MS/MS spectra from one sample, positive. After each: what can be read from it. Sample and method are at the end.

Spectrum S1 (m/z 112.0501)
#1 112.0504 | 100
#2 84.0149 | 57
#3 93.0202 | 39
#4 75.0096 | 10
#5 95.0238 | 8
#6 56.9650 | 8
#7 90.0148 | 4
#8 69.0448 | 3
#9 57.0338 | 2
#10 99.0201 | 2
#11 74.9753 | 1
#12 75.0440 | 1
Likely formula C4H5N3O ([M+H]+, ion C4H6N3O+). RT = 40 s

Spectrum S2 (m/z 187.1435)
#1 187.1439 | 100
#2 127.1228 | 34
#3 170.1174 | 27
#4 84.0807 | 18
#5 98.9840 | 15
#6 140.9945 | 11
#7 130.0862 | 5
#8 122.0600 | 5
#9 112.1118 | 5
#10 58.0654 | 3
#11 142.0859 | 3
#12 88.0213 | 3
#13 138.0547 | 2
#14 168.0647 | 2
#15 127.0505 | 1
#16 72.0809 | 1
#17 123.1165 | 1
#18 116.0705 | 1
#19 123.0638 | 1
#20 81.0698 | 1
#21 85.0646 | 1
Likely formula C9H18N2O2 ([M+H]+, ion C9H19N2O2+). This scan alone may not settle the call. RT = 38 s.
Chance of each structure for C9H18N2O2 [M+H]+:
2-[1-(3-aminopropyl)pyrrolidin-2-yl]acetic acid, NCCCN1CCCC1CC(=O)O 0.40
something else 0.60
Peaks:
m/z 58.0654 C3H8N+
m/z 84.0807 C5H10N+
m/z 112.1118 C7H14N+
m/z 127.1228 C7H15N2+
m/z 130.0862 C6H12NO2+
m/z 142.0859 C7H12NO2+
m/z 170.1174 C9H16NO2+
m/z 187.1439 precursor

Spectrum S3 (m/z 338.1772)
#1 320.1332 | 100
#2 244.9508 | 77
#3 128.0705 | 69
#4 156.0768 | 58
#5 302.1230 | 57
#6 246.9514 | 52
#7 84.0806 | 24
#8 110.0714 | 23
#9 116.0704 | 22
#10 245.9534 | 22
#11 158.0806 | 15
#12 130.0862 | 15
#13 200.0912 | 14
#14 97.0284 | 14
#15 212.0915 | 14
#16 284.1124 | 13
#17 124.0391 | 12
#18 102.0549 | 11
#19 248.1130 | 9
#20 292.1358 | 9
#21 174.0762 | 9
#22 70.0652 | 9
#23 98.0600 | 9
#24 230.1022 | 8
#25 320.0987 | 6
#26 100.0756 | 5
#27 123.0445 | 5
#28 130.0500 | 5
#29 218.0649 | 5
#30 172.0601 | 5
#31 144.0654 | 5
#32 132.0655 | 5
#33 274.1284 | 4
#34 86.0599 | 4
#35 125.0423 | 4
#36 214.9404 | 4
By mass alone: 158.0806 C7H12NO3+, 130.0862 C6H12NO2+, 130.0500 C5H8NO3+, 128.0705 C6H10NO2+, 124.0391 C6H6NO2+, 123.0445 C7H7O2+, 116.0704 C5H10NO2+, 110.0714 C5H8N3+, 102.0549 C4H8NO2+, 100.0756 C5H10NO+, 98.0600 C5H8NO+, 97.0284 C5H5O2+, 84.0806 C5H10N+, 70.0652 C4H8N+. RT = 41 s

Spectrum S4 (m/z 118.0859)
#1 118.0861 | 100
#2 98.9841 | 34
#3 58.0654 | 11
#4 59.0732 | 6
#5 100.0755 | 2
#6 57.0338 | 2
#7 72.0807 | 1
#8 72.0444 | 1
Composition C5H12NO2+; not identified further. RT = 39 s

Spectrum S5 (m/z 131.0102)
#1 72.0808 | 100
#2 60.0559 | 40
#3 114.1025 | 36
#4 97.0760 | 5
No confident match or formula. RT = 36 s

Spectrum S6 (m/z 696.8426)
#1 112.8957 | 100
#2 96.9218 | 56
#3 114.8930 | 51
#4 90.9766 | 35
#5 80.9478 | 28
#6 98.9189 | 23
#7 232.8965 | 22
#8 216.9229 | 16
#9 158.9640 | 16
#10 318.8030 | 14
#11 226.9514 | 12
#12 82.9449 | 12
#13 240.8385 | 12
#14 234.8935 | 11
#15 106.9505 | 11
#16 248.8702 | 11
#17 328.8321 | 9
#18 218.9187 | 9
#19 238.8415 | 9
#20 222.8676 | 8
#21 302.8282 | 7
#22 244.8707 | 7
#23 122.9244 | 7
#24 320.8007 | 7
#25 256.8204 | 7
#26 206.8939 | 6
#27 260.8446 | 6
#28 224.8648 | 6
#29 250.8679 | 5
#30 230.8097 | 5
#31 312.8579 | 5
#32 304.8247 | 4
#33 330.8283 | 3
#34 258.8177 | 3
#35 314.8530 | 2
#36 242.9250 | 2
Likely inorganic or metal-containing ion. RT = 35 s

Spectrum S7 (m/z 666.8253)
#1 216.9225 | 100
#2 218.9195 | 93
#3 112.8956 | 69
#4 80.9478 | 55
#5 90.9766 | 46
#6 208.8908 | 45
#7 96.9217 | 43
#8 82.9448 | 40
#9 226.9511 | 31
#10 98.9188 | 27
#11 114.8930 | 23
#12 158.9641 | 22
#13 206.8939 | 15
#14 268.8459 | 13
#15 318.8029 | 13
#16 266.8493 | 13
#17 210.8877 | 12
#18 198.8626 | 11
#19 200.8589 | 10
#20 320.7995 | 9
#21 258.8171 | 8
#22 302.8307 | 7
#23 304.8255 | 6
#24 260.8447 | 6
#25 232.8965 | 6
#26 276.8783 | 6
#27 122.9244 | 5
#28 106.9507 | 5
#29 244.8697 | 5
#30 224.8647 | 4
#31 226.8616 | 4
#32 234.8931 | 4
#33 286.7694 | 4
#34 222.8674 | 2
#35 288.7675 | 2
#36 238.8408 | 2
Likely inorganic or metal-containing ion. RT = 36 s

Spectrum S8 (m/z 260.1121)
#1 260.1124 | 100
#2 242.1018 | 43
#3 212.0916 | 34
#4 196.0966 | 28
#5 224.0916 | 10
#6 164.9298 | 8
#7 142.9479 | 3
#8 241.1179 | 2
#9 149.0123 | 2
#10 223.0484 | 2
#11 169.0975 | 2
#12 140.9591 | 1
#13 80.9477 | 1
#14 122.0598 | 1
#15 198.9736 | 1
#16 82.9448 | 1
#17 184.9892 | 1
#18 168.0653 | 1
Likely formula C11H17NO6 ([M+H]+, ion C11H18NO6+). Likely class: Carboxylic acids and derivatives. This scan alone may not settle the call. RT = 39 s.
Peaks:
m/z 196.0966 C10H14NO3+
m/z 212.0916 C10H14NO4+
m/z 224.0916 C11H14NO4+
m/z 242.1018 C11H16NO5+
m/z 260.1124 precursor

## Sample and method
Organism or sample type: Loxodonta africana
Acquired on: Q Exactive
Extract: 50% methanol
Method: LC-MS/MS, Q Exactive, DDA
Material: feces
Dataset: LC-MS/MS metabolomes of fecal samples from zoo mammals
Keywords: Feces
